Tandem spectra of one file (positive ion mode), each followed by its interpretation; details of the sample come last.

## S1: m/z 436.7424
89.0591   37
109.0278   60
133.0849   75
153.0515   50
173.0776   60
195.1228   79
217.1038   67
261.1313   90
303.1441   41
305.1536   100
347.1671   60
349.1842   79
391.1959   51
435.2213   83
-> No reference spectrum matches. No confident formula. Fragments with one fitting formula: 89.0591 C4H9O2+. Often a marker: 89.0591 (polyethylene glycol unit); isomers are possible. Retention 3.1 min.

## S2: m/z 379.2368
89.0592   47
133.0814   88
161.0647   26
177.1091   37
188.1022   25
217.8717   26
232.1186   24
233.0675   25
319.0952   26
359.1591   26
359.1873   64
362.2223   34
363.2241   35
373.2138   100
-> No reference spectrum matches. No confident formula. Fragments with one fitting formula: 89.0592 C4H9O2+. Often a marker: 89.0592 (polyethylene glycol unit); isomers are possible. Retention 3.2 min.

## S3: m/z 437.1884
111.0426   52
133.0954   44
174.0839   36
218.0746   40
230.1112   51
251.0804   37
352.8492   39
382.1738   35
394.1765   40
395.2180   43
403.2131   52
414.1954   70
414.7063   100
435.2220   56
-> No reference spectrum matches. No confident formula. Fragments with one fitting formula: 133.0954 C5H13N2O2+. Retention 3.2 min.

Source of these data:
Sample origin: Homo sapiens
Mass spectrometer: maXis
Study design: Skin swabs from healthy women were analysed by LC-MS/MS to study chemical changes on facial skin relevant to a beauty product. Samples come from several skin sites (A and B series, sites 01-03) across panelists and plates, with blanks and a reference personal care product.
Clinical group: healthy
Method: C18 reverse phase, ESI positive, maXis
Extract: ethanol-water 1:1
Material: facial skin swab
Study: Shiseido skin samples
